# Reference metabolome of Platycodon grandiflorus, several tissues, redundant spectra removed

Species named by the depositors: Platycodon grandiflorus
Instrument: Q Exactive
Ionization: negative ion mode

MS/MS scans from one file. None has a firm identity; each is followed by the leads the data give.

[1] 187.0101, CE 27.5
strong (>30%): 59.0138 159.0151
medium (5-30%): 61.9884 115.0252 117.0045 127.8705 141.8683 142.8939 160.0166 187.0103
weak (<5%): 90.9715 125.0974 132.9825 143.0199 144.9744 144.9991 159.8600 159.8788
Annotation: Neutral losses: CO to 159.0151. Formula: undetermined. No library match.

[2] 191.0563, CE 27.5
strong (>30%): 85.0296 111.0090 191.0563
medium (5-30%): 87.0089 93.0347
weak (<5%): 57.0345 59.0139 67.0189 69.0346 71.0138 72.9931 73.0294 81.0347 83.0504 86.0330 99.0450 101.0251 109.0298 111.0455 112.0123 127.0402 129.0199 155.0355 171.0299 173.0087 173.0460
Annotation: Likely Quinic acid, O=C(O)C1(O)CC(O)C(O)C(O)C1 (C7H12O6, [M-H]-). Likely class: Organooxygen compounds. Confidence 0.82.
Fragment ions: 57.0345: C3H5O-; 59.0139: C2H3O2- acetate or sugar cross-ring ion; 67.0189: C4H3O-; 85.0296: C4H5O2-; 87.0089: C3H3O3-; 93.0347: C6H5O- (loss of CH6O5); 109.0298: C6H5O2- (loss of CH6O4); 111.0090: C5H3O3- (loss of C2H8O3); 111.0455: C6H7O2- (loss of CH4O4); 127.0402: C6H7O3- (loss of CH2O2 + H2O); 129.0199: C5H5O4- (loss of C2H6O2); 173.0460: C7H9O5- (loss of H2O); 191.0563: precursor
Possible structures for C7H12O6 [M-H]- (probability): Quinic acid, O=C(O)C1(O)CC(O)C(O)C(O)C1 82%; other 18%

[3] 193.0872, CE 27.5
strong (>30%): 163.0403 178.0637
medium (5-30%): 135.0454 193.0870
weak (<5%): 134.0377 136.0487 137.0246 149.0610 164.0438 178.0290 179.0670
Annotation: [M-H]- of C11H14O3; best candidate, uncertain: Methoxyeugenol, C=CCc1cc(OC)c(O)c(OC)c1. Likely class: Phenols. Confidence 0.64.
Fragment ions: 135.0454: C8H7O2- (loss of C3H6O); 163.0403: C9H7O3- (loss of C2H6); 178.0637: C10H10O3-•; 193.0870: precursor
Possible structures for C11H14O3 [M-H]- (probability): Methoxyeugenol, C=CCc1cc(OC)c(O)c(OC)c1 64%; COc1c(C(C)C)ccc(O)cc1=O 4%; other 32%

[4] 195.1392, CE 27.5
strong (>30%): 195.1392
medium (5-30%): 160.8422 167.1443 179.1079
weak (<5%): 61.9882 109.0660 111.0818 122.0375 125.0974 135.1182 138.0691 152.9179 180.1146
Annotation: The ion is C12H19O2-. Confidence 0.99.
Fragment ions: 109.0660: C7H9O- (loss of C5H10O); 111.0818: C7H11O- (loss of C5H8O); 125.0974: C8H13O- (loss of C4H6O); 135.1182: C10H15- (loss of C2H4O2); 167.1443: C11H19O- (loss of CO); 179.1079: C11H15O2- (loss of CH4); 195.1392: precursor

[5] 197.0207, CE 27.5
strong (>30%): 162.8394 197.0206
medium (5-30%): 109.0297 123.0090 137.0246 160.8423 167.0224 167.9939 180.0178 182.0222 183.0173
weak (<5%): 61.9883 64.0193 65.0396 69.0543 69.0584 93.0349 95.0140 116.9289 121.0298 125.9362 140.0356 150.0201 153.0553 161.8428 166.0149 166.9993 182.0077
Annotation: The ion is C7H5N2O5-.

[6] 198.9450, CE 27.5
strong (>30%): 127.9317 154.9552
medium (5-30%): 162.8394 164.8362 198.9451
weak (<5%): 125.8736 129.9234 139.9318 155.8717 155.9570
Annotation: Likely inorganic or metal-containing ion. Confidence 0.80.

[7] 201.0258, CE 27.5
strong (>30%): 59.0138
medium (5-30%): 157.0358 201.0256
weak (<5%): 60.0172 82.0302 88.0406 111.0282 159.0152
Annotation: Tentative formulas, best first: C5H13O4S2- 0.14. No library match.

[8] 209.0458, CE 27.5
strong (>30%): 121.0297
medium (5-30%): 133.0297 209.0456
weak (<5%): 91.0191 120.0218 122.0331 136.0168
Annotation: [M-H]- of C10H10O5; best candidate, uncertain: 4-[(2-hydroxyethoxy)carbonyl]benzoic acid, O=C(O)c1ccc(C(=O)OCCO)cc1. Likely class: Benzene and substituted derivatives. Confidence 0.51.
Fragment ions: 121.0297: C7H5O2- (loss of C3H4O3); 133.0297: C8H5O2- (loss of C2H4O3); 209.0456: precursor
Possible structures for C10H10O5 [M-H]- (probability): 4-[(2-hydroxyethoxy)carbonyl]benzoic acid, O=C(O)c1ccc(C(=O)OCCO)cc1 51%; other 49%

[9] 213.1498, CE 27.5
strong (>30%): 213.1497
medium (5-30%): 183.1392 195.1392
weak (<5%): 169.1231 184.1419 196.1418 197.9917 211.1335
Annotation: Likely formula C12H22O3 ([M-H]-, ion C12H21O3-). Confidence 1.00.
Fragment ions: 183.1392: C11H19O2- (loss of CH2O); 195.1392: C12H19O2- (loss of H2O); 213.1497: precursor

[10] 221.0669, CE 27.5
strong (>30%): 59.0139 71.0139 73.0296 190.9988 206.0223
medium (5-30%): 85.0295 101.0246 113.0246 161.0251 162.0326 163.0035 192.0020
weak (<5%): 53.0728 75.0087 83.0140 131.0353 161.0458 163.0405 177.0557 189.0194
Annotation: Likely formula C8H14O7 ([M-H]-, ion C8H13O7-). Confidence 0.70.
Fragment ions: 59.0139: C2H3O2-; 71.0139: C3H3O2-; 73.0296: C3H5O2-; 75.0087: C2H3O3-; 83.0140: C4H3O2-; 85.0295: C4H5O2-; 101.0246: C4H5O3-; 113.0246: C5H5O3-

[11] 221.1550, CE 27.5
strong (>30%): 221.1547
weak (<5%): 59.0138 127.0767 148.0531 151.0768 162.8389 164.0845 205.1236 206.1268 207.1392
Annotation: [M-H]- of C14H22O2; best candidate, uncertain: 2,5-Di-tert-butylhydroquinone, CC(C)(C)c1cc(O)c(C(C)(C)C)cc1O. Likely class: Benzene and substituted derivatives. Confidence 0.70.
Fragment ions: 59.0138: C2H3O2-; 127.0767: C7H11O2- (loss of C7H10); 151.0768: C9H11O2- (loss of C5H10); 164.0845: C10H12O2-•; 205.1236: C13H17O2- (loss of CH4); 207.1392: C13H19O2- (loss of CH2); 221.1547: precursor
Possible structures for C14H22O2 [M-H]- (probability): 2,5-Di-tert-butylhydroquinone, CC(C)(C)c1cc(O)c(C(C)(C)C)cc1O 70%; 2,6-Di-tert-butylhydroquinone, CC(C)(C)c1cc(O)cc(C(C)(C)C)c1O 6%; other 24%

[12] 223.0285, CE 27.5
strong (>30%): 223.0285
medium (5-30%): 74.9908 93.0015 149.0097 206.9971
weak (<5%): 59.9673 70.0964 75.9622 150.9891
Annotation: Tentative formulas, best first: C7H11O6S- 0.84. Top candidate: [M-H]- of C7H12O6S. Under C7H11O6S-: main product ions: 206.9971 C6H7O6S-, 149.0097 C4H5O6-, 93.0015 C2H5O2S-, 74.9908 C2H3OS-. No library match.

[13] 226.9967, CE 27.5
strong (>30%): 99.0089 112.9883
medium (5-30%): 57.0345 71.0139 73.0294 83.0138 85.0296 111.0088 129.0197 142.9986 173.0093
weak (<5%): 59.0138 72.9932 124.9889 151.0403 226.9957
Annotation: Neutral losses: H3PO4 to 129.0197. Tentative formulas, best first: C5H8O8P- 0.69. Top candidate: [M-H]- of C5H9O8P. Under C5H8O8P-: peaks explained: 142.9986 C5H3O5-, 129.0197 C5H5O4-, 112.9883 C4HO4-, 111.0088 C5H3O3-, 99.0089 C4H3O3-, 85.0296 C4H5O2-, 83.0138 C4H3O2-, 73.0294 C3H5O2-, 72.9932 C2HO3-, 71.0139 C3H3O2-, 59.0138 C2H3O2-, 57.0345 C3H5O-. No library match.

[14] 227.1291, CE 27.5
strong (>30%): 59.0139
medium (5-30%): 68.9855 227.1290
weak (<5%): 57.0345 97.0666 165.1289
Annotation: Low-mass fragments fit 59.0139 C2H3O2-. Tentative formulas, best first: C12H19O4- 0.86. Top candidate: [M-H]- of C12H20O4. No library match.

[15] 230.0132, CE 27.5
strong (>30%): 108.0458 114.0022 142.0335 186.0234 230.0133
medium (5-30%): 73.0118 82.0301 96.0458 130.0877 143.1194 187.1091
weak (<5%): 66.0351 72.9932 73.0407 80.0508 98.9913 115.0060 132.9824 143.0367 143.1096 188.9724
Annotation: [M-H]- of C8H9NO5S; best candidate, uncertain: O=C(O)C1CSC2(C(=O)O)CCC(=O)N12. Likely class: Carboxylic acids and derivatives. Confidence 0.53.
Fragment ions: 73.0118: C3H5S-; 82.0301: C4H4NO-; 96.0458: C5H6NO-; 98.9913: C4H3OS-; 108.0458: C6H6NO-; 114.0022: C4H4NOS-; 142.0335: C6H8NOS- (loss of C2O4); 186.0234: C7H8NO3S- (loss of CO2); 230.0133: precursor
Possible structures for C8H9NO5S [M-H]- (probability): O=C(O)C1CSC2(C(=O)O)CCC(=O)N12 53%; other 47%

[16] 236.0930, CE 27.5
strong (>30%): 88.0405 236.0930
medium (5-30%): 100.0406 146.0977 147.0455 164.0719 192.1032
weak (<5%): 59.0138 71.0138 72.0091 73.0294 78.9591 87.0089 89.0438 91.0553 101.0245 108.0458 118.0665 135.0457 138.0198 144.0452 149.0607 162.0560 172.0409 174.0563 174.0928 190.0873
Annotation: Tentatively 1-carboxyethylphenylalanine, CC(NC(Cc1ccccc1)C(=O)O)C(=O)O or a related isomer (C12H15NO4, [M-H]-). Likely class: Carboxylic acids and derivatives. Confidence 0.63.
Fragment ions: 88.0405: C3H6NO2-; 100.0406: C4H6NO2-; 146.0977: C10H12N- (loss of C2H2O4); 147.0455: C9H7O2- (loss of C3H7NO2); 164.0719: C9H10NO2- (loss of C3H4O2); 192.1032: C11H14NO2- (loss of CO2); 236.0930: precursor
Possible structures for C12H15NO4 [M-H]- (probability): 1-carboxyethylphenylalanine, CC(NC(Cc1ccccc1)C(=O)O)C(=O)O 34%; other 66%

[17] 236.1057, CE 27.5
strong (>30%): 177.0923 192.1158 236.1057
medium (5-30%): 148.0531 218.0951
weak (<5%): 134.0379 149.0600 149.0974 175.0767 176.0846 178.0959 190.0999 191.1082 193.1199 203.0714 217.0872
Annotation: Neutral losses: H2O to 218.0951, CO2 to 192.1158. Tentative formulas, best first: C9H19NO4P- 0.15. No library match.

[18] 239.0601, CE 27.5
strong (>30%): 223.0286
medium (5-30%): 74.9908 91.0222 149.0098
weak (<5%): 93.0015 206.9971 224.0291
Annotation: Tentative formulas, best first: C8H15O6S- 0.49. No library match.

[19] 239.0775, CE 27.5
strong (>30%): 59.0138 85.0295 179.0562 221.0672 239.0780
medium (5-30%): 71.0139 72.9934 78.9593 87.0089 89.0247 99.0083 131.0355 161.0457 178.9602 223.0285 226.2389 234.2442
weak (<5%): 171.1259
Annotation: Tentative composition C8H15O8-. This spectrum alone may not be enough to confirm it. Confidence 0.81.
Fragment ions: 59.0138: C2H3O2-; 71.0139: C3H3O2-; 72.9934: C2HO3-; 85.0295: C4H5O2-; 87.0089: C3H3O3-; 89.0247: C3H5O3-; 99.0083: C4H3O3-; 131.0355: C5H7O4-; 161.0457: C6H9O5- (loss of C2H6O3); 179.0562: C6H11O6- (loss of C2H4O2); 221.0672: C8H13O7- (loss of H2O); 239.0780: precursor
Possible structures for C6H12O6 [M+CH3COO]- (probability): myo-Inositol, OC1C(O)C(O)C(O)C(O)C1O 16%; other 84%
